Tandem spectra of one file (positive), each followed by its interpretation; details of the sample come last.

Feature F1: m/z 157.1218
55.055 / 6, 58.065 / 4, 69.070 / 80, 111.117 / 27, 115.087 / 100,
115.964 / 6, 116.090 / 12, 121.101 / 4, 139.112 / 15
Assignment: Mass differences fit H2O to 139.112, CH2O2 to 111.117. Likely formula C9H16O2 ([M+H]+, ion C9H17O2+). Likely class: Lactones. Observed at 4.3 min.

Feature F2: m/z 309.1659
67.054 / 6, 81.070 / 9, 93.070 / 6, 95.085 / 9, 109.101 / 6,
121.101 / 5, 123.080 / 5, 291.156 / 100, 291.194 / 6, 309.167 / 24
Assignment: Mass differences fit H2O to 291.156. Best ion formula, uncertain: C15H26NaO5+. Observed at 4.4 min.

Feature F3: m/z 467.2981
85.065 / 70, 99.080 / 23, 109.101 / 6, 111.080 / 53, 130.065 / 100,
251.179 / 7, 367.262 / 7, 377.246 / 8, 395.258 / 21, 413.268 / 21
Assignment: Mass differences fit 3 H2O to 413.268. The ion is C26H43O7+. This scan alone may not settle the call. Observed at 4.6 min.

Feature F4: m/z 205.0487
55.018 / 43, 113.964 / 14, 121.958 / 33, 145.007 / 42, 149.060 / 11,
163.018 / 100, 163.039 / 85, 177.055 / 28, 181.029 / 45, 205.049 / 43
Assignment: Mass differences fit CO to 177.055, C2H2O to 163.039. The ion is C11H9O4+. Some main peaks are unassigned, so the spectrum may be mixed. Observed at 4.8 min.

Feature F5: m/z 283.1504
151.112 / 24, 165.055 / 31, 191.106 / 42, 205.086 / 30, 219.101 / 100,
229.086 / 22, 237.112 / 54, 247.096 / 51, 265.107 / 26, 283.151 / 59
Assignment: Best ion formula, uncertain: C13H24NaO5+. This ion alone may not settle the call. Observed at 4.8 min.

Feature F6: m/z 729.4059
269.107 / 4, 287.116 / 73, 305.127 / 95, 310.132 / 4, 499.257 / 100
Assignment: Formula candidates: C41H58N2NaO8+ (score 0.17, explains 93%). Observed at 5.0 min.

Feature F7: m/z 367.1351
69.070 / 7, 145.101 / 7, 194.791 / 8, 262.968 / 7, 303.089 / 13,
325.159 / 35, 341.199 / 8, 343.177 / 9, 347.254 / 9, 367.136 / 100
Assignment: The ion is C16H24NaO8+. This ion alone may not settle the call. Observed at 5.2 min.

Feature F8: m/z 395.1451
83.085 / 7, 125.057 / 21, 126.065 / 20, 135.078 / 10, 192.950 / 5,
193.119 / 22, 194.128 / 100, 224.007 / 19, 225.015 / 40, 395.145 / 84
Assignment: The ion is C21H24NaO6+. Likely class: Coumarins and derivatives. Observed at 5.5 min.

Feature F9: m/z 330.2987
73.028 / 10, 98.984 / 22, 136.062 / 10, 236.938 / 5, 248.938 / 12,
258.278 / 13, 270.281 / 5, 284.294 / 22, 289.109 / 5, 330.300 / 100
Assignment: Mass differences fit CH2O2 to 284.294. The ion is C19H40NO3+. Observed at 6.1 min.

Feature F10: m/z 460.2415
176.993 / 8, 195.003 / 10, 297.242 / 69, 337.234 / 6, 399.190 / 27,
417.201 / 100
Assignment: Likely formula C20H40NO7P ([M+Na]+, ion C20H40NNaO7P+). Likely class: Glycerophospholipids. Observed at 6.3 min.

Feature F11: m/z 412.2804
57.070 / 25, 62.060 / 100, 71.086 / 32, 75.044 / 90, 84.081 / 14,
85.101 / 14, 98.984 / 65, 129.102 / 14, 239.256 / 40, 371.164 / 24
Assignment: Likely the lipid LPE O-14:0 (C19H42NO6P, [M+H]+). Observed at 6.4 min.

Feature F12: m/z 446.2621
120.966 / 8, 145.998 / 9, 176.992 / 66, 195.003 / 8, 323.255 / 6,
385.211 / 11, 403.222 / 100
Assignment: Tentatively the lipid LPE O-15:1 (C20H42NO6P, [M+Na]+). Observed at 6.7 min.

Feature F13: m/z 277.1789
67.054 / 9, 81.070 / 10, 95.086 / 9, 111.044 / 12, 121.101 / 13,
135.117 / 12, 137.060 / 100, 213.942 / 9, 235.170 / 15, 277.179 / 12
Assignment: Mass differences fit C2H2O to 235.170. The ion is C17H25O3+. This scan alone may not settle the call. Observed at 6.7 min.

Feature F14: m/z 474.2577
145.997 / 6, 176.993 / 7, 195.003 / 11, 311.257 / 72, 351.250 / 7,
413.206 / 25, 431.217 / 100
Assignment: Tentatively the lipid LPE 16:1 (C21H42NO7P, [M+Na]+). Observed at 6.8 min.

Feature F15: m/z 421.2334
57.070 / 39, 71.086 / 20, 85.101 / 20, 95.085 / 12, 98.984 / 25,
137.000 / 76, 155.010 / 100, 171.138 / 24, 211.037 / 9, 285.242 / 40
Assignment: Likely the lipid LPG 14:0 (C20H41O9P, [M+H-2H2O]+). Observed at 6.8 min.

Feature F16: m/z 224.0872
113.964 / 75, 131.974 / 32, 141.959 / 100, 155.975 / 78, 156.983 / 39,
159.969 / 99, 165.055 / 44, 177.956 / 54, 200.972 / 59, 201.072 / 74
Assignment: Unassigned. Observed at 7.0 min.

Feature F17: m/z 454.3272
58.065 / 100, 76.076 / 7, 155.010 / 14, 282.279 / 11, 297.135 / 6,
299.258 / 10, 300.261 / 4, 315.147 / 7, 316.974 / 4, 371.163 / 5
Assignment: Fragments with one fitting formula: 76.076 C3H10NO+, 58.065 C3H8N+. Formula candidates: C22H49NO6P+ (score 0.58, explains 66%). The first would be C22H48NO6P as [M+H]+. Observed at 7.3 min.

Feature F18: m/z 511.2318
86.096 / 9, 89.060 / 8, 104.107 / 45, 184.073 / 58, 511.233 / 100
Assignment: Fragments with one fitting formula: 104.107 C5H14NO+, 89.060 C4H9O2+, 86.096 C5H12N+. Often a marker: 104.107 (choline); isomers are possible. Formula candidates: C30H31N4O4+ (score 0.13, explains 71%). Observed at 7.3 min.

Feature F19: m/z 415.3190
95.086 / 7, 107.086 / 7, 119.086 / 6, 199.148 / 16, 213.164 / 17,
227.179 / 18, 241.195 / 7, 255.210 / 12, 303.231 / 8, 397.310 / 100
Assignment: Mass differences fit H2O to 397.310. The ion is C27H43O3+. Likely class: Steroids and steroid derivatives. This scan alone may not settle the call. Observed at 7.4 min.

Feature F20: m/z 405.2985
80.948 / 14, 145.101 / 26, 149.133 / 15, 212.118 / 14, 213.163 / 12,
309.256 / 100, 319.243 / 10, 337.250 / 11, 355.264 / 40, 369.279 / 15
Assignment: Mass differences fit 2 H2O to 369.279. The ion is C25H41O4+. Observed at 7.4 min.

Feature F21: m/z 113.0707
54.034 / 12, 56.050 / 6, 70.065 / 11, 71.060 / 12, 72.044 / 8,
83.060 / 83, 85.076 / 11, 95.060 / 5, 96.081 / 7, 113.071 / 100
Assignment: Mass differences fit CO to 85.076, CH2O to 83.060, C2H2O to 71.060, HNCO to 70.065. Likely formula C5H8N2O ([M+H]+, ion C5H9N2O+). Observed at 9.6 min.

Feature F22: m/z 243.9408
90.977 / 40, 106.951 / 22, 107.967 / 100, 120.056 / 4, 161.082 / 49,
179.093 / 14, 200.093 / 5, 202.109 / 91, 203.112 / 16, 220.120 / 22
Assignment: Reads as salt cluster ion (C2H2NO7Na4+). Observed at 10.3 min.

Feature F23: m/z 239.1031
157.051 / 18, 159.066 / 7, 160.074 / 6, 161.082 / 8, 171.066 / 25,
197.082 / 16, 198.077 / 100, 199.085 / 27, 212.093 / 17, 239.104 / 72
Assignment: Mass differences fit HCN to 212.093. Best ion formula, uncertain: C12H11N6+. Observed at 11.2 min.

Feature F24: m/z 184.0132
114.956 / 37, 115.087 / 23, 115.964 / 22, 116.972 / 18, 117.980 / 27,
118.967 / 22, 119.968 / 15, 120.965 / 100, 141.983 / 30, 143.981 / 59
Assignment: Likely inorganic or metal-containing ion. Observed at 12.2 min.

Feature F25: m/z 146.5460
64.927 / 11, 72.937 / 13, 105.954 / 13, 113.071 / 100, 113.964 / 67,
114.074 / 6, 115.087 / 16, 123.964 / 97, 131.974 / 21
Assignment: Likely inorganic or metal-containing ion. Observed at 13.1 min.

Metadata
Sample origin: Pan troglodytes
Mass spectrometer: Q Exactive
Study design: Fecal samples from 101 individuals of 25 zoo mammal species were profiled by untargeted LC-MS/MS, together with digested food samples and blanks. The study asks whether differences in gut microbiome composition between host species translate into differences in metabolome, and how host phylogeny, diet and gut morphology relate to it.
Material: feces
Method: LC-MS/MS, Q Exactive, DDA
Extract: 50% methanol
Study: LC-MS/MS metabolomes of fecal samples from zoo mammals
Tags: Feces
